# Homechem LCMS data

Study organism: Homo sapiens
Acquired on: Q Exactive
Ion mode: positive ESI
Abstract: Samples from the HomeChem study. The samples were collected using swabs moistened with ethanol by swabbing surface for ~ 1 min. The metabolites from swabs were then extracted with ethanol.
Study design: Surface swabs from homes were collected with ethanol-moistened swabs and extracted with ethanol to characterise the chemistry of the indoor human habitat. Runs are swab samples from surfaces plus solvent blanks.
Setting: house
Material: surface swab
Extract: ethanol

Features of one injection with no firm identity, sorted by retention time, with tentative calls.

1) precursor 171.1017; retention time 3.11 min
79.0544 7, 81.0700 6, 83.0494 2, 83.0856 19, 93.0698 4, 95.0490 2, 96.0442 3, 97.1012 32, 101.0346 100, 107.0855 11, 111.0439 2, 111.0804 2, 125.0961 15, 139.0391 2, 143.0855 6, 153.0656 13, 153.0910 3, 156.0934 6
Composition C9H15O3+; not identified further.

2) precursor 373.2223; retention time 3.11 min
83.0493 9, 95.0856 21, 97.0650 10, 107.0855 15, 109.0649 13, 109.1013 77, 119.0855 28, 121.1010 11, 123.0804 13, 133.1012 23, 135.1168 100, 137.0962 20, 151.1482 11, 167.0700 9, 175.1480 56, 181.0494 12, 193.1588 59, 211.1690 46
Ion C19H33O7+, likely [M+H]+ of C19H32O7; structure open. Class: Fatty Acyls.
Peak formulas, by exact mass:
- 83.0493 = C5H7O+
- 95.0856 = C7H11+
- 97.0650 = C6H9O+
- 107.0855 = C8H11+
- 109.0649 = C7H9O+
- 109.1013 = C8H13+
- 119.0855 = C9H11+
- 133.1012 = C10H13+
- 135.1168 = C10H15+
- 137.0962 = C9H13O+
- 151.1482 = C11H19+
- 167.0700 = C9H11O3+
- 175.1480 = C13H19+
- 181.0494 = C9H9O4+
- 193.1588 = C13H21O+
- 211.1690 = C13H23O2+
Candidates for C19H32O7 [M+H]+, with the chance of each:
- CC1=CC(=O)CC(C)(C)C1CCC(C)OC1OC(CO)C(O)C(O)C1O: 0.12
- other: 0.88

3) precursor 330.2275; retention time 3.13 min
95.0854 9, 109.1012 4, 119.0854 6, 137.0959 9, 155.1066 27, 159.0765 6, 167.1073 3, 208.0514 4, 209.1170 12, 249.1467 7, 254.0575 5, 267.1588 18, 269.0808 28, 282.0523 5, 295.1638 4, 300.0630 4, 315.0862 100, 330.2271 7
Composition C17H32NO5+; not identified further. A better scan would help confirm this. Some main peaks are unassigned, so the spectrum may be mixed.

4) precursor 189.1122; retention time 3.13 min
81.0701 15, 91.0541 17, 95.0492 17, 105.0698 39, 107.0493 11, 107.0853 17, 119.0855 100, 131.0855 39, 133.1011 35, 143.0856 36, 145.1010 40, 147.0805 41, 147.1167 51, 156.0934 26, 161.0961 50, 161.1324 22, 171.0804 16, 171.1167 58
Ion C9H17O4+, likely [M+H]+ of C9H16O4; structure open.

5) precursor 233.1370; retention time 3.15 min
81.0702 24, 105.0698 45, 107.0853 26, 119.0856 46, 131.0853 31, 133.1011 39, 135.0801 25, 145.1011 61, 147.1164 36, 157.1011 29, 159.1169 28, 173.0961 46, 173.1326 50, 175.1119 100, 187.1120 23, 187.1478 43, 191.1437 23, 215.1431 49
Small ions: 173.1326 C13H17+, 159.1169 C12H15+, 157.1011 C12H13+, 147.1164 C11H15+, 145.1011 C11H13+, 133.1011 C10H13+, 131.0853 C10H11+, 119.0856 C9H11+, 107.0853 C8H11+, 105.0698 C8H9+, 81.0702 C6H9+. No formula scored well. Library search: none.

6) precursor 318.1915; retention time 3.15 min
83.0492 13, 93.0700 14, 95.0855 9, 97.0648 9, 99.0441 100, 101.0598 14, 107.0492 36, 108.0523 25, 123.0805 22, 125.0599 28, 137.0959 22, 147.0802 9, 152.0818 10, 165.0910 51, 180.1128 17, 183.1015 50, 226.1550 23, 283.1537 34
Ion C15H28NO6+, likely [M+NH4]+ of C15H24O6; structure open.
Peak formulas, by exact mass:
- 83.0492 = C5H7O+
- 93.0700 = C7H9+
- 95.0855 = C7H11+
- 97.0648 = C6H9O+
- 99.0441 = C5H7O2+
- 101.0598 = C5H9O2+
- 107.0492 = C7H7O+
- 125.0599 = C7H9O2+
- 137.0959 = C9H13O+
- 147.0802 = C10H11O+
- 165.0910 = C10H13O2+
- 183.1015 = C10H15O3+
- 283.1537 = C15H23O5+

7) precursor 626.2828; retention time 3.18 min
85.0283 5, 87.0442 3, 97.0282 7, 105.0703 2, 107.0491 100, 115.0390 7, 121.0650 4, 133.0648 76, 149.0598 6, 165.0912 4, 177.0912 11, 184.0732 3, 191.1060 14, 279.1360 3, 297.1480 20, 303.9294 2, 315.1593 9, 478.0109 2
Tentatively O=C(CCc1ccc(O)cc1)CC(CCc1ccc(O)cc1)OC1OCC(O)C(OC2OC(CO)C(O)C(O)C2O)C1O or a related isomer (C30H40O13, [M+NH4]+). Class: Diarylheptanoids.
Peak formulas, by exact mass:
- 85.0283 = C4H5O2+
- 97.0282 = C5H5O2+
- 107.0491 = C7H7O+
- 115.0390 = C5H7O3+
- 133.0648 = C9H9O+
- 149.0598 = C9H9O2+
- 165.0912 = C10H13O2+
- 177.0912 = C11H13O2+
- 191.1060 = C12H15O2+
- 297.1480 = C19H21O3+
- 315.1593 = C19H23O4+
Candidates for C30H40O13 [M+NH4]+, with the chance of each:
- O=C(CCc1ccc(O)cc1)CC(CCc1ccc(O)cc1)OC1OC(CO)C(O)C(O)C1OC1OCC(O)(CO)C1O: 0.05
- O=C(CCc1ccc(O)cc1)CC(CCc1ccc(O)cc1)OC1OC(COC2OC(CO)C(O)C2O)C(O)C(O)C1O: 0.04
- O=C(CCc1ccc(O)cc1)CC(CCc1ccc(O)cc1)OC1OC(COC2OCC(O)(CO)C2O)C(O)C(O)C1O: 0.04
- O=C(CCc1ccc(O)cc1)CC(CCc1ccc(O)cc1)OC1OCC(O)C(OC2OC(CO)C(O)C(O)C2O)C1O: 0.03
- other: 0.84

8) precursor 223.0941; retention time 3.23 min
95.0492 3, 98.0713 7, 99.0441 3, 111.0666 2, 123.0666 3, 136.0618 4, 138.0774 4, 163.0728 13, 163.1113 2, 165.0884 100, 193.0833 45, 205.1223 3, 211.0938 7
Ion C10H16NaO4+, likely [M+Na]+ of C10H16O4; structure open. A better scan would help confirm this.
Peak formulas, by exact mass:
- 163.0728 = C8H12NaO2+
- 165.0884 = C8H14NaO2+
- 193.0833 = C9H14NaO3+

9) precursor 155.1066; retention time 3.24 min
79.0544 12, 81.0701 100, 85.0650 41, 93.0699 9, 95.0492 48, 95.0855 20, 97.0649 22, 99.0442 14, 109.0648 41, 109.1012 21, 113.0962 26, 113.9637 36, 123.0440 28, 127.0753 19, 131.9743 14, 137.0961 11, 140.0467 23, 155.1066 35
Ion C9H15O2+, likely [M+H]+ of C9H14O2; structure open.
Peak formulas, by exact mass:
- 79.0544 = C6H7+
- 81.0701 = C6H9+
- 85.0650 = C5H9O+
- 93.0699 = C7H9+
- 95.0492 = C6H7O+
- 95.0855 = C7H11+
- 97.0649 = C6H9O+
- 99.0442 = C5H7O2+
- 109.0648 = C7H9O+
- 109.1012 = C8H13+
- 113.0962 = C7H13O+
- 127.0753 = C7H11O2+
- 137.0961 = C9H13O+
- 155.1066 = C9H15O2+ precursor

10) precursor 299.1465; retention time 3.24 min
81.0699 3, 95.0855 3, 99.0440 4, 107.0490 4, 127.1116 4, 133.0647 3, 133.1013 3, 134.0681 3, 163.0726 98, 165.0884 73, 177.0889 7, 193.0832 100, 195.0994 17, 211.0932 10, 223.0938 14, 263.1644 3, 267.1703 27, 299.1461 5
Ion formula probably C13H24NaO6+. The call may need more than this one scan.
Peak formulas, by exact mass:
- 107.0490 = C7H7O+
- 163.0726 = C8H12NaO2+
- 165.0884 = C8H14NaO2+
- 177.0889 = C9H14NaO2+
- 193.0832 = C9H14NaO3+
- 195.0994 = C9H16NaO3+
- 211.0932 = C9H16NaO4+
- 223.0938 = C10H16NaO4+
- 299.1461 = C13H24NaO6+ precursor

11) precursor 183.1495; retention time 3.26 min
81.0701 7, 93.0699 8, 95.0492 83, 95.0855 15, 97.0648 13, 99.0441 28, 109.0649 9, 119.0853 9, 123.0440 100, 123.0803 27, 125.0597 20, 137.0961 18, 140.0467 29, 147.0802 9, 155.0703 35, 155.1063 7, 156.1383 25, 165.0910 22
Ion C10H19N2O+, likely [M+H]+ of C10H18N2O; structure open. Some main peaks are unassigned, so the spectrum may be mixed.

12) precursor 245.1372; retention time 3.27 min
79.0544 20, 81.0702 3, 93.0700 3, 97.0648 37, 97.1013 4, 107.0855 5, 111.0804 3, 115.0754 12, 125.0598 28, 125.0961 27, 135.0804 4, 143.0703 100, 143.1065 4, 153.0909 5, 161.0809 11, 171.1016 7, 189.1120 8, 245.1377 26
Ion formula probably C12H21O5+. Another ion of the same compound would help confirm this.
Peak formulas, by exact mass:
- 79.0544 = C6H7+
- 97.0648 = C6H9O+
- 97.1013 = C7H13+
- 107.0855 = C8H11+
- 115.0754 = C6H11O2+
- 125.0598 = C7H9O2+
- 143.0703 = C7H11O3+
- 143.1065 = C8H15O2+
- 153.0909 = C9H13O2+
- 161.0809 = C7H13O4+
- 171.1016 = C9H15O3+
- 189.1120 = C9H17O4+
- 245.1377 = C12H21O5+ precursor

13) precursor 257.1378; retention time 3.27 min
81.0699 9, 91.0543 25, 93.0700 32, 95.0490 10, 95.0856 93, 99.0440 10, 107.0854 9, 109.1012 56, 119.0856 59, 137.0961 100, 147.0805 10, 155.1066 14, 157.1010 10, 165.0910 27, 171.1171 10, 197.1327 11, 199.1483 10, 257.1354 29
Ion formula probably C13H21O5+. A better scan would help confirm this.
Peak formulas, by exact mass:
- 81.0699 = C6H9+
- 91.0543 = C7H7+
- 93.0700 = C7H9+
- 95.0490 = C6H7O+
- 95.0856 = C7H11+
- 99.0440 = C5H7O2+
- 107.0854 = C8H11+
- 109.1012 = C8H13+
- 119.0856 = C9H11+
- 137.0961 = C9H13O+
- 147.0805 = C10H11O+
- 155.1066 = C9H15O2+
- 157.1010 = C12H13+
- 165.0910 = C10H13O2+
- 257.1354 = C13H21O5+ precursor

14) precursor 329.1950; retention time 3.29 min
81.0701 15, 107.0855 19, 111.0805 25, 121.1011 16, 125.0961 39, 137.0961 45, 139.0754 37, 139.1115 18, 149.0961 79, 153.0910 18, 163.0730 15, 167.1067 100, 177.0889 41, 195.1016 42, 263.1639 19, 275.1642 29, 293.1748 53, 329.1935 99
Neutral losses: 2 H2O to 293.1748, 3 H2O to 275.1642. Formula candidates: C17H29O6+, score 0.88. If C17H29O6+: fragments: 293.1748 C17H25O4+, 275.1642 C17H23O3+, 263.1639 C16H23O3+, 195.1016 C11H15O3+, 167.1067 C10H15O2+, 153.0910 C9H13O2+, 149.0961 C10H13O+, 139.1115 C9H15O+, 139.0754 C8H11O2+, 137.0961 C9H13O+, 111.0805 C7H11O+, 107.0855 C8H11+, 81.0701 C6H9+. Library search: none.

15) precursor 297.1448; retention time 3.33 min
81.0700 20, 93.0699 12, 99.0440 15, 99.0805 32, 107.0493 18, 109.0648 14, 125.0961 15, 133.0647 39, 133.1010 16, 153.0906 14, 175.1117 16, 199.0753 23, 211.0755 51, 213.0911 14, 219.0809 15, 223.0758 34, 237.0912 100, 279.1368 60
Small ions: 133.1010 C10H13+, 109.0648 C7H9O+, 107.0493 C7H7O+, 99.0805 C6H11O+, 99.0440 C5H7O2+, 93.0699 C7H9+, 81.0700 C6H9+. No formula scored well. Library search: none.

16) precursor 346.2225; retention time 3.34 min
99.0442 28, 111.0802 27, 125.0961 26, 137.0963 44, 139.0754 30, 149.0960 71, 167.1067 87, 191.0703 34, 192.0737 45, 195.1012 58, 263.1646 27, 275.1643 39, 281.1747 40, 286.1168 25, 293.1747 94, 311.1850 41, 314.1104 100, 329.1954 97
Ion C17H32NO6+, likely [M+NH4]+ of C17H28O6; structure open.
Peak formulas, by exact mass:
- 99.0442 = C5H7O2+
- 111.0802 = C7H11O+
- 137.0963 = C9H13O+
- 139.0754 = C8H11O2+
- 149.0960 = C10H13O+
- 167.1067 = C10H15O2+
- 263.1646 = C16H23O3+
- 275.1643 = C17H23O3+
- 281.1747 = C16H25O4+
- 293.1747 = C17H25O4+
- 311.1850 = C17H27O5+
- 329.1954 = C17H29O6+

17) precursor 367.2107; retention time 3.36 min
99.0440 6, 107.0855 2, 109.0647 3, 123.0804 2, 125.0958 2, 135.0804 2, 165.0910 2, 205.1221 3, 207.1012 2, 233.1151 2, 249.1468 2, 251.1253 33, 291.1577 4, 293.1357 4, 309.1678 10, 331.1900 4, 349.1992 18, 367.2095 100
Probably not a sample metabolite as such: magnesium adduct ion, MgC16H36O5Cl+.

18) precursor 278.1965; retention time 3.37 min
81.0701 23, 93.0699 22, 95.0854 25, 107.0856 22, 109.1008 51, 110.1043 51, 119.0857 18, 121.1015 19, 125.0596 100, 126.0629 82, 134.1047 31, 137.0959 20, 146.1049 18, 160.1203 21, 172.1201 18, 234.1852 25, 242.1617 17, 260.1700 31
Ion C13H28NO5+, likely [M+NH4]+ of C13H24O5; structure open. A better scan would help confirm this.
Peak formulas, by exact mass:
- 81.0701 = C6H9+
- 93.0699 = C7H9+
- 95.0854 = C7H11+
- 107.0856 = C8H11+
- 109.1008 = C8H13+
- 119.0857 = C9H11+
- 125.0596 = C7H9O2+
- 137.0959 = C9H13O+

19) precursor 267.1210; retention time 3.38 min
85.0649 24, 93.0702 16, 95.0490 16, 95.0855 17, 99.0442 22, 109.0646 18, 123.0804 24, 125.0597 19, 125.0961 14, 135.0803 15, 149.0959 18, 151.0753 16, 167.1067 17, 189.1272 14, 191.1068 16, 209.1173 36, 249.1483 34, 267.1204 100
Ion C12H20NaO5+, likely [M+Na]+ of C12H20O5; structure open.
Peak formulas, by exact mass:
- 85.0649 = C5H9O+
- 93.0702 = C7H9+
- 95.0490 = C6H7O+
- 95.0855 = C7H11+
- 99.0442 = C5H7O2+
- 109.0646 = C7H9O+
- 125.0597 = C7H9O2+
- 149.0959 = C10H13O+
- 151.0753 = C9H11O2+
- 167.1067 = C10H15O2+
- 191.1068 = C12H15O2+
- 209.1173 = C12H17O3+
- 267.1204 = C12H20NaO5+ precursor

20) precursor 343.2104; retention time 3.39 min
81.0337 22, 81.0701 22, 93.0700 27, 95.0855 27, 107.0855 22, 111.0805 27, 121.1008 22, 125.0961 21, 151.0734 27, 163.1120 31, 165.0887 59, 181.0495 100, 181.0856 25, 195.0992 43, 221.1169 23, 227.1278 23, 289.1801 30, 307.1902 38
Ion formula probably C18H31O6+. A better scan would help confirm this.
Peak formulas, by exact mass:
- 81.0337 = C5H5O+
- 81.0701 = C6H9+
- 93.0700 = C7H9+
- 95.0855 = C7H11+
- 107.0855 = C8H11+
- 111.0805 = C7H11O+
- 163.1120 = C11H15O+
- 181.0495 = C9H9O4+
- 181.0856 = C10H13O3+
- 227.1278 = C12H19O4+
- 289.1801 = C18H25O3+
- 307.1902 = C18H27O4+

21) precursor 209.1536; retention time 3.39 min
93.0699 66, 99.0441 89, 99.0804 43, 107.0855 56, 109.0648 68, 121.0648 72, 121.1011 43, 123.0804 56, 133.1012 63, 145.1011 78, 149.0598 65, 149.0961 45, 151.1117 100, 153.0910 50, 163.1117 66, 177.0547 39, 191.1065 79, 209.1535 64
Ion C13H21O2+, likely [M+H]+ of C13H20O2; structure open.
Peak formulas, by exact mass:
- 93.0699 = C7H9+
- 99.0441 = C5H7O2+
- 99.0804 = C6H11O+
- 107.0855 = C8H11+
- 109.0648 = C7H9O+
- 121.0648 = C8H9O+
- 133.1012 = C10H13+
- 145.1011 = C11H13+
- 149.0961 = C10H13O+
- 151.1117 = C10H15O+
- 153.0910 = C9H13O2+
- 163.1117 = C11H15O+
- 209.1535 = C13H21O2+ precursor

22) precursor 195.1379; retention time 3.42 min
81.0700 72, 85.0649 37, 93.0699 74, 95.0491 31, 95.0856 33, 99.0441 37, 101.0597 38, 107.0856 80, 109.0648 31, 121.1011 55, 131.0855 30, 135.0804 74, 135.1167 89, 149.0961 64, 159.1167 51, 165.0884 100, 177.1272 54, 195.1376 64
Composition C12H19O2+; not identified further.
Peak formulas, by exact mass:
- 81.0700 = C6H9+
- 85.0649 = C5H9O+
- 93.0699 = C7H9+
- 95.0491 = C6H7O+
- 95.0856 = C7H11+
- 99.0441 = C5H7O2+
- 101.0597 = C5H9O2+
- 107.0856 = C8H11+
- 109.0648 = C7H9O+
- 131.0855 = C10H11+
- 135.1167 = C10H15+
- 149.0961 = C10H13O+
- 159.1167 = C12H15+
- 177.1272 = C12H17O+
- 195.1376 = C12H19O2+ precursor
Candidates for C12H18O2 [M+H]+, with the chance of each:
- C=C(C)C1CC=C(C)C(OC(C)=O)C1: 0.12
- other: 0.88

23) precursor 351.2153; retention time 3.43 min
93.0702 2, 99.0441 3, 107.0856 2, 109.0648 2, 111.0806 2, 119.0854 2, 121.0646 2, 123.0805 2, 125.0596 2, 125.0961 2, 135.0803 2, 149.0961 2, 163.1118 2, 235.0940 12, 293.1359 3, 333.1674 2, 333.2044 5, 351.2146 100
Ion formula probably C18H32NaO5+.
Peak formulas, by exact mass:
- 93.0702 = C7H9+
- 99.0441 = C5H7O2+
- 107.0856 = C8H11+
- 109.0648 = C7H9O+
- 111.0806 = C7H11O+
- 119.0854 = C9H11+
- 121.0646 = C8H9O+
- 125.0596 = C7H9O2+
- 149.0961 = C10H13O+
- 163.1118 = C11H15O+
- 235.0940 = C11H16NaO4+
- 293.1359 = C14H22NaO5+
- 333.2044 = C18H30NaO4+
- 351.2146 = C18H32NaO5+ precursor

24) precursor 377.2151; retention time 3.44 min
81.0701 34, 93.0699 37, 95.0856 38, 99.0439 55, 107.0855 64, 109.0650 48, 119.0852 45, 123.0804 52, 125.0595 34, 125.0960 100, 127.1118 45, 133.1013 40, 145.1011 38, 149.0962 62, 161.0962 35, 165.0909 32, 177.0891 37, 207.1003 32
Small ions: 149.0962 C10H13O+, 145.1011 C11H13+, 133.1013 C10H13+, 127.1118 C8H15O+, 125.0595 C7H9O2+, 119.0852 C9H11+, 109.0650 C7H9O+, 107.0855 C8H11+, 99.0439 C5H7O2+, 95.0856 C7H11+, 93.0699 C7H9+, 81.0701 C6H9+. Formula candidates: C22H33O3S+, score 0.12. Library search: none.

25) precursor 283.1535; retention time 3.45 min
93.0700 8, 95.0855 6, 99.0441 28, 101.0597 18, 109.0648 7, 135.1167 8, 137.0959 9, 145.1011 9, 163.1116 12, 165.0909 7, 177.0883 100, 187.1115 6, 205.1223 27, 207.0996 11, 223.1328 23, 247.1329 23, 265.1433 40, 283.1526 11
Ion C15H23O5+, likely [M+H]+ of C15H22O5; structure open.
Peak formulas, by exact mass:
- 93.0700 = C7H9+
- 95.0855 = C7H11+
- 99.0441 = C5H7O2+
- 101.0597 = C5H9O2+
- 109.0648 = C7H9O+
- 135.1167 = C10H15+
- 137.0959 = C9H13O+
- 145.1011 = C11H13+
- 163.1116 = C11H15O+
- 165.0909 = C10H13O2+
- 187.1115 = C13H15O+
- 205.1223 = C13H17O2+
- 223.1328 = C13H19O3+
- 247.1329 = C15H19O3+
- 265.1433 = C15H21O4+
- 283.1526 = C15H23O5+ precursor
